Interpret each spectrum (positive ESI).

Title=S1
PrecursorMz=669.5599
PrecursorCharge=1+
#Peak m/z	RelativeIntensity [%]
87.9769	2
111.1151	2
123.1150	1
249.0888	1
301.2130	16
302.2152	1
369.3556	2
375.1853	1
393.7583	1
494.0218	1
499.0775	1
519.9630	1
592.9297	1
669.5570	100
Probably CE 18:3, C45H74O2, as [M+Na]+. (p = 0.77).
Fragment ions: m/z 249.0888 C15H14NaO2+ | m/z 301.2130 C18H30NaO2+ | m/z 669.5570 precursor

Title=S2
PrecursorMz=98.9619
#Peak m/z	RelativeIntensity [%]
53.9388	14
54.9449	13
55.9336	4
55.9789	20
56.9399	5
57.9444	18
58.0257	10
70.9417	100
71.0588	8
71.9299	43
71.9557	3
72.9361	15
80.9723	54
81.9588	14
Likely inorganic or metal-containing ion. (p = 0.80).

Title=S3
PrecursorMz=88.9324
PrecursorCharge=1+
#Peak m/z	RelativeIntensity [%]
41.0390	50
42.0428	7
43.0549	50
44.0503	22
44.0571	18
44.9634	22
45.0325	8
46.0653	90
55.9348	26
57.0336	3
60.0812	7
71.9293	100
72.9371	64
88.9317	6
Probably not a sample metabolite as such: iron adduct ion, FeHO2+. (p = 0.97).

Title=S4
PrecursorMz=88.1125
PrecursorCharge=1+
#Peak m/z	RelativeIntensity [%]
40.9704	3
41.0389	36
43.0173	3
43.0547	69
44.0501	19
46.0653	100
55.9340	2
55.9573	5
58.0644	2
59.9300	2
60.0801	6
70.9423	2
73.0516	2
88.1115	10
Likely formula C5H13N ([M+H]+, ion C5H14N+). Likely class: Organonitrogen compounds. (p = 0.89).
Fragment ions: m/z 41.0389 C3H5+ | m/z 43.0547 C3H7+ | m/z 44.0501 C2H6N+ | m/z 46.0653 C2H8N+ | m/z 60.0801 C3H10N+ | m/z 88.1115 precursor
Structure candidates for C5H13N [M+H]+, most likely first: N-ethylpropan-1-amine, CCCNCC (16%) | N,N-dimethylpropan-1-amine, CCCN(C)C (8%) | N-ethylpropan-2-amine, CCNC(C)C (4%) | methanidyl-methyl-propan-2-ylazanium, [CH2-][NH+](C)C(C)C (3%) | none of these (69%)

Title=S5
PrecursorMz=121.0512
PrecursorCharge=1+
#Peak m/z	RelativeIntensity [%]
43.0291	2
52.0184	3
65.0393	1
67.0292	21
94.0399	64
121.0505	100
[M+H]+ of C5H4N4, probably Purine, c1ncc2nc[nH]c2n1. (p = 0.86).
Fragment ions: m/z 52.0184 C3H2N+ | m/z 67.0292 C3H3N2+ | m/z 94.0399 C4H4N3+ | m/z 121.0505 precursor
Structure candidates for C5H4N4 [M+H]+, most likely first: Purine, c1ncc2nc[nH]c2n1 (86%) | none of these (14%)

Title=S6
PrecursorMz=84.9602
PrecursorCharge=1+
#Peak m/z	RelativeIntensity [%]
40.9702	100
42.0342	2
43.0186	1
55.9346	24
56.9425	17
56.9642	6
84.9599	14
Likely inorganic or metal-containing ion. (p = 0.80).

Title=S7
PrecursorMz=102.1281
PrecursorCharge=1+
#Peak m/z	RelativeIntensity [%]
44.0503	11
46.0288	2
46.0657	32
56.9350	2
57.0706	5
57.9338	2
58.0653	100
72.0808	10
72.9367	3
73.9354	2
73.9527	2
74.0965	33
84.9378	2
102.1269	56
[M+H]+ of C6H15N, probably Triethylamine, CCN(CC)CC. Likely class: Organonitrogen compounds. (p = 0.80).
Fragment ions: m/z 44.0503 C2H6N+ | m/z 46.0657 C2H8N+ | m/z 57.0706 C4H9+ | m/z 58.0653 C3H8N+ | m/z 72.0808 C4H10N+ | m/z 74.0965 C4H12N+ | m/z 102.1269 precursor
Structure candidates for C6H15N [M+H]+, most likely first: Triethylamine, CCN(CC)CC (80%) | none of these (20%)

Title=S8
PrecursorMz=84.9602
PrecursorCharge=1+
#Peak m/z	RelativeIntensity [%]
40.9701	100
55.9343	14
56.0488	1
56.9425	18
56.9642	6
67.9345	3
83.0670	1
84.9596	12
Likely inorganic or metal-containing ion. (p = 0.80).

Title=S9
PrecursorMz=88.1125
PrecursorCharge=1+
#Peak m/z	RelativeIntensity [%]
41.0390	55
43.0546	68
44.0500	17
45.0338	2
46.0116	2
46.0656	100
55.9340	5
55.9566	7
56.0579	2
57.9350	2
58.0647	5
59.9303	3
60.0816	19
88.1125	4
Likely formula C5H13N ([M+H]+, ion C5H14N+). Likely class: Organonitrogen compounds. (p = 0.89).
Fragment ions: m/z 41.0390 C3H5+ | m/z 43.0546 C3H7+ | m/z 44.0500 C2H6N+ | m/z 46.0656 C2H8N+ | m/z 58.0647 C3H8N+ | m/z 60.0816 C3H10N+ | m/z 88.1125 precursor
Structure candidates for C5H13N [M+H]+, most likely first: N-ethylpropan-1-amine, CCCNCC (16%) | N,N-dimethylpropan-1-amine, CCCN(C)C (8%) | N-ethylpropan-2-amine, CCNC(C)C (4%) | methanidyl-methyl-propan-2-ylazanium, [CH2-][NH+](C)C(C)C (3%) | none of these (69%)

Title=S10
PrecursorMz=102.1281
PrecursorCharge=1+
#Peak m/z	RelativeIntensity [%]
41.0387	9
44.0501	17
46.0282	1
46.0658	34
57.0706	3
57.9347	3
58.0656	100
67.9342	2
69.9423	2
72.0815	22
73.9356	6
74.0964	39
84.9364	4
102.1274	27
[M+H]+ of C6H15N, probably Triethylamine, CCN(CC)CC. Likely class: Organonitrogen compounds. (p = 0.80).
Fragment ions: m/z 41.0387 C3H5+ | m/z 44.0501 C2H6N+ | m/z 46.0658 C2H8N+ | m/z 58.0656 C3H8N+ | m/z 72.0815 C4H10N+ | m/z 74.0964 C4H12N+ | m/z 102.1274 precursor
Structure candidates for C6H15N [M+H]+, most likely first: Triethylamine, CCN(CC)CC (80%) | none of these (20%)

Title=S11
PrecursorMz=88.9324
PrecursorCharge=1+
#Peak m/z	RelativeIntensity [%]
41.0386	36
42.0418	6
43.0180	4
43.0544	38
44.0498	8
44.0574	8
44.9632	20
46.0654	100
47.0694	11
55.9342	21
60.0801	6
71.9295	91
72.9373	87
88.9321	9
Probably not a sample metabolite as such: iron adduct ion, FeHO2+. (p = 0.97).

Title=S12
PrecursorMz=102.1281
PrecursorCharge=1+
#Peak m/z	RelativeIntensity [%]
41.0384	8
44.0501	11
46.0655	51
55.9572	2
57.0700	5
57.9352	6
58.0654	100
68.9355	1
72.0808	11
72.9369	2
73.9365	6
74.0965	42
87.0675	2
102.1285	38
[M+H]+ of C6H15N, probably Triethylamine, CCN(CC)CC. Likely class: Organonitrogen compounds. (p = 0.80).
Fragment ions: m/z 41.0384 C3H5+ | m/z 44.0501 C2H6N+ | m/z 46.0655 C2H8N+ | m/z 57.0700 C4H9+ | m/z 58.0654 C3H8N+ | m/z 72.0808 C4H10N+ | m/z 74.0965 C4H12N+ | m/z 102.1285 precursor
Structure candidates for C6H15N [M+H]+, most likely first: Triethylamine, CCN(CC)CC (80%) | none of these (20%)

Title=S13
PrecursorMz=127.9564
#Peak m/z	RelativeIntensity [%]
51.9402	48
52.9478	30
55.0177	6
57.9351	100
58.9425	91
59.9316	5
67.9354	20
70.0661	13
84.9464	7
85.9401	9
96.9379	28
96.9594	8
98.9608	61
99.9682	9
Likely inorganic or metal-containing ion. (p = 0.80).

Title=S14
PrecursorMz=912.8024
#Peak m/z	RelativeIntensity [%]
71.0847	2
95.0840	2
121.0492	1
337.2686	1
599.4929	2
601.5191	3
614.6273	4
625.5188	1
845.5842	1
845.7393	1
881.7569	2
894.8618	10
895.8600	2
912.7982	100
Ion formula probably C58H106NO6+.

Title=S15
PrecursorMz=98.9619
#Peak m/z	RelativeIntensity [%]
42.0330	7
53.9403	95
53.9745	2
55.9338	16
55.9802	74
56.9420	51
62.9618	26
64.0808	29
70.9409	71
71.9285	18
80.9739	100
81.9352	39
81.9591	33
Likely inorganic or metal-containing ion. (p = 0.80).

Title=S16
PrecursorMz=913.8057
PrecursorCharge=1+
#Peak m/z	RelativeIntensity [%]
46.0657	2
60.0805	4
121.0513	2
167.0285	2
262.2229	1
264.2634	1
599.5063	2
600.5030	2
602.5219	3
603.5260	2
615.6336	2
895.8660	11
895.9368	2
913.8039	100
Ion formula probably C58H106NO6+. The selected precursor is its M+1 isotope peak.

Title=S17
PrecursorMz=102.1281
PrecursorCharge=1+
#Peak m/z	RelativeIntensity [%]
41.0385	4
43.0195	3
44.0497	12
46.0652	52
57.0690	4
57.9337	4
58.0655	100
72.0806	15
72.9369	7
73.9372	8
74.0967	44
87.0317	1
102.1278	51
[M+H]+ of C6H15N, probably Triethylamine, CCN(CC)CC. Likely class: Organonitrogen compounds. (p = 0.80).
Fragment ions: m/z 41.0385 C3H5+ | m/z 44.0497 C2H6N+ | m/z 46.0652 C2H8N+ | m/z 57.0690 C4H9+ | m/z 58.0655 C3H8N+ | m/z 72.0806 C4H10N+ | m/z 74.0967 C4H12N+ | m/z 102.1278 precursor
Structure candidates for C6H15N [M+H]+, most likely first: Triethylamine, CCN(CC)CC (80%) | none of these (20%)

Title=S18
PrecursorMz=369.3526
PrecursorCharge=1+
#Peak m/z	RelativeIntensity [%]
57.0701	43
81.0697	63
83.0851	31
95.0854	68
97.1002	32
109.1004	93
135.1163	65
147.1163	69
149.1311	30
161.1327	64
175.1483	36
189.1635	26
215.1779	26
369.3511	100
Tentatively 5-beta-cholestan-3-beta,6-beta-diol, CC(C)CCCC(C)C1CCC2C3CC(O)C4CC(O)CCC4(C)C3CCC12C or a related isomer (C27H48O2, [M+H-2H2O]+). Likely class: Steroids and steroid derivatives. (p = 0.67).
Fragment ions: m/z 57.0701 C4H9+ | m/z 81.0697 C6H9+ | m/z 83.0851 C6H11+ | m/z 95.0854 C7H11+ | m/z 97.1002 C7H13+ | m/z 109.1004 C8H13+ | m/z 135.1163 C10H15+ | m/z 147.1163 C11H15+ | m/z 161.1327 C12H17+ | m/z 175.1483 C13H19+ | m/z 189.1635 C14H21+ | m/z 369.3511 precursor
Structure candidates, most likely first: Cholesterol, CC(C)CCCC(C)C1CCC2C3CC=C4CC(O)CCC4(C)C3CCC12C as [M+H-H2O]+ (30%) | 5-beta-cholestan-3-beta,6-beta-diol, CC(C)CCCC(C)C1CCC2C3CC(O)C4CC(O)CCC4(C)C3CCC12C as [M+H-2H2O]+ (5%) | none of these (65%)

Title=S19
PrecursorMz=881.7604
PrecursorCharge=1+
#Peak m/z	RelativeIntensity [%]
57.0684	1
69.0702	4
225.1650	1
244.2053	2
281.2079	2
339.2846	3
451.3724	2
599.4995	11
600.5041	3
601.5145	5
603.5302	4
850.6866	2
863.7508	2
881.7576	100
Ion formula probably C57H101O6+.

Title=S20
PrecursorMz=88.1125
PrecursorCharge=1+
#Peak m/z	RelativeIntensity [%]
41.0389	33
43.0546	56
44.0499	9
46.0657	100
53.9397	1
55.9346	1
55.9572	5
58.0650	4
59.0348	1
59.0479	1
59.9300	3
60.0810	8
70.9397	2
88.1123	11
Likely formula C5H13N ([M+H]+, ion C5H14N+). Likely class: Organonitrogen compounds. (p = 0.89).
Fragment ions: m/z 41.0389 C3H5+ | m/z 43.0546 C3H7+ | m/z 44.0499 C2H6N+ | m/z 46.0657 C2H8N+ | m/z 60.0810 C3H10N+ | m/z 88.1123 precursor
Structure candidates for C5H13N [M+H]+, most likely first: N-ethylpropan-1-amine, CCCNCC (16%) | N,N-dimethylpropan-1-amine, CCCN(C)C (8%) | N-ethylpropan-2-amine, CCNC(C)C (4%) | methanidyl-methyl-propan-2-ylazanium, [CH2-][NH+](C)C(C)C (3%) | none of these (69%)

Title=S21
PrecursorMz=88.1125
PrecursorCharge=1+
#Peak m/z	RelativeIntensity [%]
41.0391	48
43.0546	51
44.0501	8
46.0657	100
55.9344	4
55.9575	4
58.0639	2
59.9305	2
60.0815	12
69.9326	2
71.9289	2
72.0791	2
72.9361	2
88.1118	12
Likely formula C5H13N ([M+H]+, ion C5H14N+). Likely class: Organonitrogen compounds. (p = 0.89).
Fragment ions: m/z 41.0391 C3H5+ | m/z 43.0546 C3H7+ | m/z 44.0501 C2H6N+ | m/z 46.0657 C2H8N+ | m/z 60.0815 C3H10N+ | m/z 88.1118 precursor
Structure candidates for C5H13N [M+H]+, most likely first: N-ethylpropan-1-amine, CCCNCC (16%) | N,N-dimethylpropan-1-amine, CCCN(C)C (8%) | N-ethylpropan-2-amine, CCNC(C)C (4%) | methanidyl-methyl-propan-2-ylazanium, [CH2-][NH+](C)C(C)C (3%) | none of these (69%)

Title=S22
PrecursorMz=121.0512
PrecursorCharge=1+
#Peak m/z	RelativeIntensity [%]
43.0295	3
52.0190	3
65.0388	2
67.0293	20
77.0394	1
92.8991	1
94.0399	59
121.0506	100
[M+H]+ of C5H4N4, probably Purine, c1ncc2nc[nH]c2n1. (p = 0.86).
Fragment ions: m/z 52.0190 C3H2N+ | m/z 67.0293 C3H3N2+ | m/z 94.0399 C4H4N3+ | m/z 121.0506 precursor
Structure candidates for C5H4N4 [M+H]+, most likely first: Purine, c1ncc2nc[nH]c2n1 (86%) | none of these (14%)

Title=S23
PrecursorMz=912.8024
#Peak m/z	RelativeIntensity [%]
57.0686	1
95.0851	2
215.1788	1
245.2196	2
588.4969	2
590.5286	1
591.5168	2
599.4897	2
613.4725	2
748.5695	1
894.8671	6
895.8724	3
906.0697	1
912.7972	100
Ion formula probably C58H106NO6+.

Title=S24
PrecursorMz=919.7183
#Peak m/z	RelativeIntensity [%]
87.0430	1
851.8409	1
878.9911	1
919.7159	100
The ion is C57H100KO6+. This ion alone may not settle the call.

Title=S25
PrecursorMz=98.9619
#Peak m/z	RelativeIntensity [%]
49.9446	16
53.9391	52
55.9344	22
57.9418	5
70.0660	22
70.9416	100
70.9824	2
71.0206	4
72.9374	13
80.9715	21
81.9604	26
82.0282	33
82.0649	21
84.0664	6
Likely inorganic or metal-containing ion. (p = 0.65).

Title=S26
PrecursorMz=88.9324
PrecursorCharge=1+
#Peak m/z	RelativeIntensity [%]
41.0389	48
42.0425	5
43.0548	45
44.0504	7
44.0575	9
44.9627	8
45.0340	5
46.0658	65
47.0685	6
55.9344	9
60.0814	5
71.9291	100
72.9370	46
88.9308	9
Probably not a sample metabolite as such: iron adduct ion, FeHO2+. (p = 0.97).

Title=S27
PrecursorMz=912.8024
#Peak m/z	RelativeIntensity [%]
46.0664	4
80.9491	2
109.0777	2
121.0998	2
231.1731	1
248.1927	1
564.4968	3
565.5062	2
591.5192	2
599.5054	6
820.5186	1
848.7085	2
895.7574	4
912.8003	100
Ion formula probably C58H106NO6+.

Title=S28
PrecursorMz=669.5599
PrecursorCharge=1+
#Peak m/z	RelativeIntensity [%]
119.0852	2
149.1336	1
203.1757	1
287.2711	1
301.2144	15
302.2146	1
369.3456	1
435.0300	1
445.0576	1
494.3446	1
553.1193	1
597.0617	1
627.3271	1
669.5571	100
Probably CE 18:3, C45H74O2, as [M+Na]+. (p = 0.77).
Fragment ions: m/z 119.0852 C9H11+ | m/z 301.2144 C18H30NaO2+ | m/z 669.5571 precursor

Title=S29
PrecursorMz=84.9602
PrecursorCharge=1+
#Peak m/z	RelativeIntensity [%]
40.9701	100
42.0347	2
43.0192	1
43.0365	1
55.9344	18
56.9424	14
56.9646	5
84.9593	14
Likely inorganic or metal-containing ion. (p = 0.80).

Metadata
Organism or sample type: Homo sapiens
Instrument: 6545 Q-TOF LC/MS
Dose: 50 uL injection
Title: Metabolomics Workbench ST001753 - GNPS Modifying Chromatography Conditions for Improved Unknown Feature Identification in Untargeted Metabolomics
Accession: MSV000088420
